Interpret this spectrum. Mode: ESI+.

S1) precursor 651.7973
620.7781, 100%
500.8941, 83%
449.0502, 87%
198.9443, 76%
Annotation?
Reads as inorganic or metal-containing ion. Elutes at 6.4 min. Collision energy 80.

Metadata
Acquired on: Thermo Q Exactive Orbitrap
Run type: standard
Material: 3,5,3'-L-triiodothyronine (T3)
Dose: 2nM
Sample: standard: 2nM 3,5,3’-L-triiodothyronine; chromatography: Reversed phase; Merck Supelco Ascentis Express C18 (150 x 2.1mm,2.7um)
Project: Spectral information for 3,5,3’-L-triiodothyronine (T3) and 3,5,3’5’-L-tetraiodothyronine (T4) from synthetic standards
